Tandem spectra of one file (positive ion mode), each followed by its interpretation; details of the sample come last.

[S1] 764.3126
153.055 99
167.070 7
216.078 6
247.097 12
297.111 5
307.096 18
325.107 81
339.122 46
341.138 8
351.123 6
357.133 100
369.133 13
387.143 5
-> [M+NH4]+ of C37H46O16; a weak lead is COc1cc(C(O)C(CO)Oc2c(OC)cc(C3Oc4c(OC)cc(C=CCO)cc4C3COC3OC(CO)C(O)C(O)C3O)cc2OC)ccc1O or something close to it. Class: 2-arylbenzofuran flavonoids. (p = 0.50). RT 4.7 min.
Ranked candidates for C37H46O16 [M+NH4]+: COc1cc(C(O)C(CO)Oc2c(OC)cc(C3Oc4c(OC)cc(C=CCO)cc4C3COC3OC(CO)C(O)C(O)C3O)cc2OC)ccc1O 0.13; COc1cc(C(O)C(CO)Oc2c(OC)cc(C3Oc4c(OC)cc(C=CCO)cc4C3CO)cc2OC)ccc1OC1OC(CO)C(O)C(O)C1O (in silico) 0.03; none of these 0.84
Peaks: 153.055 C8H9O3+; 167.070 C9H11O3+; 247.097 C14H15O4+; 297.111 C18H17O4+; 307.096 C19H15O4+; 325.107 C19H17O5+; 339.122 C20H19O5+; 341.138 C20H21O5+; 351.123 C21H19O5+; 357.133 C20H21O6+; 369.133 C21H21O6+; 387.143 C21H23O7+

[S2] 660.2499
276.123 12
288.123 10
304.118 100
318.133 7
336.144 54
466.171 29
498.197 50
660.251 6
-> Best ion formula, uncertain: C29H42NO16+. This scan alone may not settle the call. (p = 0.71). RT 4.7 min.
Peaks: 276.123 C15H18NO4+; 288.123 C16H18NO4+; 304.118 C16H18NO5+; 318.133 C17H20NO5+; 336.144 C17H22NO6+; 466.171 C22H28NO10+ (loss of C7H14O6); 498.197 C23H32NO11+ (loss of C6H10O5); 660.251 precursor

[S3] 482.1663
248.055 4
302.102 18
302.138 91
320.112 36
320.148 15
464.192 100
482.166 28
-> C22H28NO11+; most likely C22H27NO11 as [M+H]+. No structure assigned. This scan alone may not settle the call. (p = 0.81). RT 4.7 min.
Peaks: 248.055 C12H10NO5+; 302.102 C16H16NO5+ (loss of C6H12O6); 302.138 C17H20NO4+ (loss of C5H8O7); 320.112 C16H18NO6+ (loss of C6H10O5); 320.148 C17H22NO5+ (loss of C5H6O6); 482.166 precursor

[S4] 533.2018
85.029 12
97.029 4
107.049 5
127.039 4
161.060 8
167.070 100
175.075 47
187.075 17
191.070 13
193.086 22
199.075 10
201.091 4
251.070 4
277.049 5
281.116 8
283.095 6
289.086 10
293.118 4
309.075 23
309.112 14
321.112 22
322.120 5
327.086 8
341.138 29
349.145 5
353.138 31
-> [M+H-H2O]+ of C27H34O12; a weak lead is COc1cc(C2Oc3c(OC)cc(C=CCO)cc3C2COC2OC(CO)C(O)C(O)C2O)cc(OC)c1O or something close to it. (p = 0.51). RT 4.7 min.
Peaks: 85.029 C4H5O2+; 97.029 C5H5O2+; 107.049 C7H7O+; 127.039 C6H7O3+; 161.060 C10H9O2+; 167.070 C9H11O3+; 175.075 C11H11O2+; 187.075 C12H11O2+; 191.070 C11H11O3+; 193.086 C11H13O3+; 199.075 C13H11O2+; 201.091 C13H13O2+; 251.070 C16H11O3+; 277.049 C17H9O4+; 281.116 C18H17O3+; 283.095 C17H15O4+; 289.086 C19H13O3+; 293.118 C19H17O3+; 309.075 C18H13O5+; 309.112 C19H17O4+; 321.112 C20H17O4+; 327.086 C18H15O6+; 341.138 C20H21O5+ (loss of C7H12O6); 349.145 C22H21O4+ (loss of C5H12O7); 353.138 C21H21O5+ (loss of C6H12O6)

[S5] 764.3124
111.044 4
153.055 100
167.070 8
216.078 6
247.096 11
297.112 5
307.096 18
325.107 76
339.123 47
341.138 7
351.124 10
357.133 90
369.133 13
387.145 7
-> [M+NH4]+ of C37H46O16; a weak lead is COc1cc(C(O)C(CO)Oc2c(OC)cc(C3Oc4c(OC)cc(C=CCO)cc4C3COC3OC(CO)C(O)C(O)C3O)cc2OC)ccc1O or something close to it. (p = 0.50). RT 4.7 min.
Ranked candidates for C37H46O16 [M+NH4]+: COc1cc(C(O)C(CO)Oc2c(OC)cc(C3Oc4c(OC)cc(C=CCO)cc4C3COC3OC(CO)C(O)C(O)C3O)cc2OC)ccc1O 0.13; COc1cc(C(O)C(CO)Oc2c(OC)cc(C3Oc4c(OC)cc(C=CCO)cc4C3CO)cc2OC)ccc1OC1OC(CO)C(O)C(O)C1O (in silico) 0.03; none of these 0.84
Peaks: 111.044 C6H7O2+; 153.055 C8H9O3+; 167.070 C9H11O3+; 247.096 C14H15O4+; 297.112 C18H17O4+; 307.096 C19H15O4+; 325.107 C19H17O5+; 339.123 C20H19O5+; 341.138 C20H21O5+; 351.124 C21H19O5+; 357.133 C20H21O6+; 369.133 C21H21O6+; 387.145 C21H23O7+

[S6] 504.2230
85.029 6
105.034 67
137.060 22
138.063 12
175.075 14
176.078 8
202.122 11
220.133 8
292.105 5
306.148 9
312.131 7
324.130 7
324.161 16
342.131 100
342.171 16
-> C26H34NO9+; most likely C26H33NO9 as [M+H]+. No structure assigned. This scan alone may not settle the call. (p = 0.75). RT 4.7 min.
Peaks: 85.029 C4H5O2+; 105.034 C7H5O+; 137.060 C8H9O2+; 175.075 C11H11O2+; 202.122 C13H16NO+; 220.133 C13H18NO2+; 306.148 C20H20NO2+ (loss of C6H14O7); 324.130 C12H22NO9+ (loss of C14H12); 324.161 C20H22NO3+ (loss of C6H12O6); 342.131 C16H22O8+•; 342.171 C20H24NO4+ (loss of C6H10O5)

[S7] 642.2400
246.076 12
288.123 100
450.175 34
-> Ranked ion formulas (unconfirmed): C29H40NO15+ 0.90. The first would be C29H36O15 as [M+NH4]+. Assuming C29H40NO15+: main product ions: 450.175 C22H28NO9+, 288.123 C16H18NO4+, 246.076 C13H12NO4+. RT 4.7 min.

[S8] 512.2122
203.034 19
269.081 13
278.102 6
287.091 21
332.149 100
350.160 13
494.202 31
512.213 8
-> C24H34NO11+; most likely C24H33NO11 as [M+H]+. No structure assigned. (p = 0.86). RT 4.7 min.
Peaks: 203.034 C11H7O4+; 269.081 C16H13O4+; 278.102 C14H16NO5+; 287.091 C16H15O5+; 332.149 C18H22NO5+ (loss of C6H12O6); 350.160 C18H24NO6+ (loss of C6H10O5); 494.202 C24H32NO10+ (loss of H2O); 512.213 precursor

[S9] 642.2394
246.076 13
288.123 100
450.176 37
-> Ranked ion formulas (unconfirmed): C29H40NO15+ 0.89. The first would be C29H36O15 as [M+NH4]+. Assuming C29H40NO15+: assigned ions: 450.176 C22H28NO9+, 288.123 C16H18NO4+, 246.076 C13H12NO4+. RT 4.7 min.

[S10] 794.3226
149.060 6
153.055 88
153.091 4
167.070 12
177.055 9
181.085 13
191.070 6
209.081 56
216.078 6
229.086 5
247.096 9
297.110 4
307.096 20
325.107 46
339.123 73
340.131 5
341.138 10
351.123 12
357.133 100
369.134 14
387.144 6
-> [M+NH4]+ of C38H48O17; a weak lead is COc1cc(C(O)C(CO)Oc2c(OC)cc(C3OC(c4cc(OC)c(O)c(OC)c4)C4COCC34)cc2OC)ccc1OC1OC(CO)C(O)C(O)C1O or something close to it. (p = 0.51). RT 4.8 min.
Peaks: 149.060 C9H9O2+; 153.055 C8H9O3+; 153.091 C9H13O2+; 167.070 C9H11O3+; 177.055 C10H9O3+; 181.085 C10H13O3+; 191.070 C11H11O3+; 209.081 C11H13O4+; 229.086 C14H13O3+; 247.096 C14H15O4+; 307.096 C19H15O4+; 325.107 C19H17O5+; 339.123 C20H19O5+; 341.138 C20H21O5+; 351.123 C21H19O5+; 357.133 C20H21O6+; 369.134 C21H21O6+; 387.144 C21H23O7+

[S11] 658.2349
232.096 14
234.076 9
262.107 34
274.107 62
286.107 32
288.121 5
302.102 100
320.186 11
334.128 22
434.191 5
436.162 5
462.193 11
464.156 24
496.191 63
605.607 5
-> C29H40NO16+; most likely C29H39NO16 as [M+H]+. No structure assigned. (p = 0.89). RT 4.8 min.
Peaks: 232.096 C13H14NO3+; 234.076 C12H12NO4+; 262.107 C14H16NO4+; 274.107 C15H16NO4+; 286.107 C16H16NO4+; 302.102 C16H16NO5+; 320.186 C18H26NO4+; 334.128 C17H20NO6+; 436.162 C21H26NO9+; 462.193 C27H28NO6+ (loss of C2H12O10); 464.156 C22H26NO10+ (loss of C7H14O6)

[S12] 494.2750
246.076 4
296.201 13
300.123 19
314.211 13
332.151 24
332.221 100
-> Best ion formula, uncertain: C26H40NO8+. (p = 0.71). RT 4.8 min.
Peaks: 246.076 C13H12NO4+; 296.201 C20H26NO+ (loss of C6H14O7); 314.211 C20H28NO2+ (loss of C6H12O6); 332.151 C18H22NO5+ (loss of C8H18O3); 332.221 C20H30NO3+ (loss of C6H10O5)

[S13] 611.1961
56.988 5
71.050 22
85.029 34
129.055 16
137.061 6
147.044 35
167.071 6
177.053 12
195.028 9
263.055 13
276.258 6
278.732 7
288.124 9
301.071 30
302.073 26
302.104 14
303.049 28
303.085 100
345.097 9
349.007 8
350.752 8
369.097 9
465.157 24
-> The ion is C28H35O15+. Class: Flavonoids. (p = 1.00). RT 4.8 min.
Peaks: 71.050 C4H7O+; 85.029 C4H5O2+; 129.055 C6H9O3+; 137.061 C8H9O2+; 147.044 C9H7O2+; 195.028 C9H7O5+; 263.055 C13H11O6+; 301.071 C16H13O6+; 303.049 C15H11O7+; 345.097 C18H17O7+; 369.097 C20H17O7+; 465.157 C26H25O8+ (loss of C2H10O7)

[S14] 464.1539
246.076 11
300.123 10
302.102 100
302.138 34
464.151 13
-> Losses from the precursor: C6H10O5 to 302.102. Ranked ion formulas (unconfirmed): C22H26NO10+ 0.51. The first would be C22H22O10 as [M+NH4]+. Assuming C22H26NO10+: peaks explained: 302.138 C17H20NO4+, 302.102 C16H16NO5+, 300.123 C17H18NO4+, 246.076 C13H12NO4+. RT 4.8 min.

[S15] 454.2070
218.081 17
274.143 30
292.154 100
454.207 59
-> Best ion formula, uncertain: C22H32NO9+. (p = 0.57). RT 4.8 min.
Peaks: 218.081 C12H12NO3+; 274.143 C16H20NO3+ (loss of C6H12O6); 292.154 C16H22NO4+ (loss of C6H10O5); 454.207 precursor

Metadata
Species: Ptelea trifoliata
MS platform: Orbitrap Fusion
Material: flower
Setting: botanical garden, adult live plants
Title: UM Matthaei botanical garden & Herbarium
Keywords: Plant peptides
Accession: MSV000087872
